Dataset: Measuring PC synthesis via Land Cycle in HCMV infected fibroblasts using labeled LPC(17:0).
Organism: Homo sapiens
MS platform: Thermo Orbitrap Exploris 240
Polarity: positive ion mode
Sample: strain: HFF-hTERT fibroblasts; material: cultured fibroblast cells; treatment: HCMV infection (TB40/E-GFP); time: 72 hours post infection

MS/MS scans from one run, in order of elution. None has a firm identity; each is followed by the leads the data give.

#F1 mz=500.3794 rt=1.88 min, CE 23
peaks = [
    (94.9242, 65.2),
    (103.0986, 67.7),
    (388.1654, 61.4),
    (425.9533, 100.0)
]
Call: Best ion formula, uncertain: C24H54NO9+. This scan alone may not settle the call.

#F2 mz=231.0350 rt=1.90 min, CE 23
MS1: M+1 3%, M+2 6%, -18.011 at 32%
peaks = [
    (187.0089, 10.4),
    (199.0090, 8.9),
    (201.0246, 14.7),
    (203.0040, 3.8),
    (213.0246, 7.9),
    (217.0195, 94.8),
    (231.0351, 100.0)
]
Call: Reads as metal adduct ion. (p = 0.51)

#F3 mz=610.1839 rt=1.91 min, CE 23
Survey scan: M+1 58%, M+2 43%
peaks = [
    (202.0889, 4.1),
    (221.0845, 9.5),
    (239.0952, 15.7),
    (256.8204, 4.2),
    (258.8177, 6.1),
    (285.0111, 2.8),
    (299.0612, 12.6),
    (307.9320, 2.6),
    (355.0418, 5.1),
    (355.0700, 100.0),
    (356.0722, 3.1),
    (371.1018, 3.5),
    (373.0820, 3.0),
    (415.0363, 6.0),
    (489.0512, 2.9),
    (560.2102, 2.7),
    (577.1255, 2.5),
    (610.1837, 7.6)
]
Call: Reads as siloxane background ion. (p = 0.95)

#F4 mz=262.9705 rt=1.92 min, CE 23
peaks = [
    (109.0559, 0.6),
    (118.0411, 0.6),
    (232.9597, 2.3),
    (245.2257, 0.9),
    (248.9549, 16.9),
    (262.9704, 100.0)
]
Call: Reads as inorganic or metal-containing ion. (p = 0.65)

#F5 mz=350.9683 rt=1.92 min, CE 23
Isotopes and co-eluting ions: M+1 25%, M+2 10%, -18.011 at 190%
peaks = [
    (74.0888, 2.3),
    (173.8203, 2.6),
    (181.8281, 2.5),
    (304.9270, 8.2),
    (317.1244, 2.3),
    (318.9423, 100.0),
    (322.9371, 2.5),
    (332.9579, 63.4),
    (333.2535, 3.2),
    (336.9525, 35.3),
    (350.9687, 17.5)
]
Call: Reads as inorganic or metal-containing ion. (p = 0.80)

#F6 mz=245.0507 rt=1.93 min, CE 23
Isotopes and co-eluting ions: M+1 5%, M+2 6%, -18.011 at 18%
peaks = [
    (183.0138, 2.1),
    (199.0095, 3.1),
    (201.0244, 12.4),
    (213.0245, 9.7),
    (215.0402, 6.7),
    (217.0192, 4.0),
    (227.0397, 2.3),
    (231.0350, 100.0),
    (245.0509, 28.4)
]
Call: Candidate ion formulas, none certain: C9H14N2O2PS+ (77% of fragment height).

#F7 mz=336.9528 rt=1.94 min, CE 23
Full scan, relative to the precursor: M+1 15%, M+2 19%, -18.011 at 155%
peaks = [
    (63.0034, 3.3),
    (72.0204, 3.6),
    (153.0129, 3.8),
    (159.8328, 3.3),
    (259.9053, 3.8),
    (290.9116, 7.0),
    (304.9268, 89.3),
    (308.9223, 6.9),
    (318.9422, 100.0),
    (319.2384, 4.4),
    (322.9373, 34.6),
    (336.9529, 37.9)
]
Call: Reads as inorganic or metal-containing ion. (p = 0.80)

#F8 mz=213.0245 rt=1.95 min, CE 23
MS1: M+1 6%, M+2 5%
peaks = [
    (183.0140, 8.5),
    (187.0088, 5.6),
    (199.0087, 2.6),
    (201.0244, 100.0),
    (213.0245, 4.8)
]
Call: Candidate ion formulas, none certain: C6H13O4S2+ (88% of fragment height).

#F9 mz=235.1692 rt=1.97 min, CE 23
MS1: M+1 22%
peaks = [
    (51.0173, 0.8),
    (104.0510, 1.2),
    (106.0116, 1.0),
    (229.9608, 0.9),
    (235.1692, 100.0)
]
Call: Best ion formula, uncertain: C15H23O2+.

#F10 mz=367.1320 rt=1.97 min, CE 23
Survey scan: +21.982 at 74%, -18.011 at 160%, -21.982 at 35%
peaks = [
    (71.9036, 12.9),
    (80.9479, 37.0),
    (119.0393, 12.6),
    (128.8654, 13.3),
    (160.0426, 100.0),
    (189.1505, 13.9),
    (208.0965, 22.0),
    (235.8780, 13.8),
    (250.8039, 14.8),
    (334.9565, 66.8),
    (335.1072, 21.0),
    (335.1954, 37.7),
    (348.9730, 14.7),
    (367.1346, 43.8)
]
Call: Ion formula C17H23N2O5S+; adduct and structure open. This scan alone may not settle the call.

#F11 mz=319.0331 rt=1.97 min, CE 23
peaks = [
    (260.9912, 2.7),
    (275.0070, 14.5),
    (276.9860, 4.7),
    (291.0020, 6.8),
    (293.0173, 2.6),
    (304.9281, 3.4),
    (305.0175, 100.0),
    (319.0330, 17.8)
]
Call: Candidate ion formulas, none certain: C8H15O11S+ (80% of fragment height). Under C8H15O11S+: peaks explained: 305.0175 C7H13O11S+, 291.0020 C6H11O11S+, 276.9860 C5H9O11S+, 275.0070 C6H11O10S+.

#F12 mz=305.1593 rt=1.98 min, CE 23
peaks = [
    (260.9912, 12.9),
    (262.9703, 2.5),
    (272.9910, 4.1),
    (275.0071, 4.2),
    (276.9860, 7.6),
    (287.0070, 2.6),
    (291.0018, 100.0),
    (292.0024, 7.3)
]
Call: Best ion formula, uncertain: C14H25O7+. Another ion of the same compound would help confirm this. Much of the strong signal is not assigned to this ion. The spectrum may be mixed.

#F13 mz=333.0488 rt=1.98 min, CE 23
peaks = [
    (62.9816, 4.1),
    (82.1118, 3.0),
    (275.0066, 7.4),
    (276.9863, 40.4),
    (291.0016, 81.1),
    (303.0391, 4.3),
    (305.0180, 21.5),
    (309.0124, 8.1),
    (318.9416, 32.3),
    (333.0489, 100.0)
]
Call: Losses from the precursor: C2H4 to 305.0180, C3H6 to 291.0016, C4H8 to 276.9863.

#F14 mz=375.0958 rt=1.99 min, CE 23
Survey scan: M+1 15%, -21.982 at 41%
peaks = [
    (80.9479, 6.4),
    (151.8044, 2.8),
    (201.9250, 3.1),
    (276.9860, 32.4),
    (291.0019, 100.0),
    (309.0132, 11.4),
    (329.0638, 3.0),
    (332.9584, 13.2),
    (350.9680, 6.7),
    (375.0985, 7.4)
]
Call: Unassigned.

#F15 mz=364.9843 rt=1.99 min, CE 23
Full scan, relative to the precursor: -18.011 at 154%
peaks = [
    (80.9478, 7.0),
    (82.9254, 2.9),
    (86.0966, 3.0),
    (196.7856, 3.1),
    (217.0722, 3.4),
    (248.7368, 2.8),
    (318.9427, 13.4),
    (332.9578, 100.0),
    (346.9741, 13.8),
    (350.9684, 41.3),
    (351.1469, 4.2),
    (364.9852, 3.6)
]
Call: Reads as inorganic or metal-containing ion. (p = 0.80)

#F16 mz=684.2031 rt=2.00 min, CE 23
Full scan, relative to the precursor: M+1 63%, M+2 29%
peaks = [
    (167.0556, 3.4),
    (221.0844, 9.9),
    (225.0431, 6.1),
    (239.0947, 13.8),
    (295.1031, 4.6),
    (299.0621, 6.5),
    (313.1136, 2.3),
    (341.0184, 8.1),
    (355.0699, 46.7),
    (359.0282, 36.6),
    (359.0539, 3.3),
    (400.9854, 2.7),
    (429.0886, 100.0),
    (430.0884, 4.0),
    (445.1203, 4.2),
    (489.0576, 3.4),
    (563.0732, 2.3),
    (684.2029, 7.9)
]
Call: Reads as siloxane background ion. (p = 0.95)

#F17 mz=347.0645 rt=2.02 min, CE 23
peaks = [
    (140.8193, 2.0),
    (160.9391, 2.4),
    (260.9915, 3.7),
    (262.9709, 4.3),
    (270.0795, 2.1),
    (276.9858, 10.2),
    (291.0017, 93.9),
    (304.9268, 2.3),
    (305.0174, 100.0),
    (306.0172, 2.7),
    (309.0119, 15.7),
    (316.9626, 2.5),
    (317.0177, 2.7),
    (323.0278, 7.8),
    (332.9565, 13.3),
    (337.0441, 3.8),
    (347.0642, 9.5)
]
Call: Losses from the precursor: C3H6 to 305.0174, C4H8 to 291.0017.

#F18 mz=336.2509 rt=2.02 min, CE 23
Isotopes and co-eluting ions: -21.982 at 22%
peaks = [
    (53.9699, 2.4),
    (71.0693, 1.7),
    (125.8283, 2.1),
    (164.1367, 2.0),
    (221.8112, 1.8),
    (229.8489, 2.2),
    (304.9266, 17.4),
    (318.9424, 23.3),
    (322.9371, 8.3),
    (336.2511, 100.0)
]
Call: Ion formula C18H35NNaO3+; adduct and structure open. Another ion of the same compound would help confirm this.

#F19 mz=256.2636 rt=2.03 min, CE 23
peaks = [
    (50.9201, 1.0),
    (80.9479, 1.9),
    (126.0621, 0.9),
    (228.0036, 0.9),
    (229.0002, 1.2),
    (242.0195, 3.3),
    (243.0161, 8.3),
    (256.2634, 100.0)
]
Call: Best ion formula, uncertain: C16H34NO+. This scan alone may not settle the call.

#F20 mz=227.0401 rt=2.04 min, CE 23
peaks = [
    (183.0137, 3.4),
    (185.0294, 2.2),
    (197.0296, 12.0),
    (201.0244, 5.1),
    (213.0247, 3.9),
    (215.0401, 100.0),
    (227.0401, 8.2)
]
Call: Losses from the precursor: CH2O to 197.0296. Candidate ion formulas, none certain: C10H12ClN2S+ (64% of fragment height); C7H15O4S2+ (79% of fragment height).

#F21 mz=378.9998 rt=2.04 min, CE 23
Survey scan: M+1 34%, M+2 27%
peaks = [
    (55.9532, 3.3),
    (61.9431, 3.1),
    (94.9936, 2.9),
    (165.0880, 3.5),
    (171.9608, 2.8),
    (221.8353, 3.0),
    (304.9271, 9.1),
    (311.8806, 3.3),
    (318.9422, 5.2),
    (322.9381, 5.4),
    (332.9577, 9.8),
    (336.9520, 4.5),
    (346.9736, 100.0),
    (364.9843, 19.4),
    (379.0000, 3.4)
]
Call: Reads as inorganic or metal-containing ion. (p = 0.80)

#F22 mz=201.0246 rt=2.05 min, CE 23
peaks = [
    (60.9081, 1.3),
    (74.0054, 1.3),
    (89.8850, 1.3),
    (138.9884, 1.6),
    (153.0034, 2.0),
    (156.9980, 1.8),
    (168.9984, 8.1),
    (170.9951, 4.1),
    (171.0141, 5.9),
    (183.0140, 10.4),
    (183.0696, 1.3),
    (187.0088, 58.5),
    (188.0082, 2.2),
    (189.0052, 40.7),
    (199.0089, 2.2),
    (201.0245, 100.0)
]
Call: Losses from the precursor: H2O to 183.0140, CH2O to 171.0141, CH4O to 168.9984.

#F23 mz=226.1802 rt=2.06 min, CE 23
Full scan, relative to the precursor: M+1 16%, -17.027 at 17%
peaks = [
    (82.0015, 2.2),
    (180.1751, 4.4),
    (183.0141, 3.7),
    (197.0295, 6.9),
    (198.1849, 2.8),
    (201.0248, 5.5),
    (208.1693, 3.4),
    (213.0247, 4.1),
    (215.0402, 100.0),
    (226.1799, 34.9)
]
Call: Best ion formula, uncertain: C13H24NO2+. This scan alone may not settle the call. Much of the strong signal is not assigned to this ion.

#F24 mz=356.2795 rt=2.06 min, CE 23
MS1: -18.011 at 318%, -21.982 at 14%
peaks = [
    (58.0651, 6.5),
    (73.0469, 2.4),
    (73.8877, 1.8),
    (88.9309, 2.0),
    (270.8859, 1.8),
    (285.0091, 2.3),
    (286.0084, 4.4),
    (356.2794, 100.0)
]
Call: Best ion formula, uncertain: C20H38NO4+.

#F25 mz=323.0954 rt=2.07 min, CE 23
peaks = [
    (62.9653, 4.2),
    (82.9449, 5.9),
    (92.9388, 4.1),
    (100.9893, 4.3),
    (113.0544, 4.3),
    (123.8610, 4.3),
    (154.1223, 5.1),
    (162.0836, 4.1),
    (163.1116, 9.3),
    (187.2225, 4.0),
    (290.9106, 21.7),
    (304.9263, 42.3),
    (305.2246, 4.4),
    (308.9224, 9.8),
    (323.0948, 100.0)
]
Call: No confident match or formula. The spectrum may be mixed.
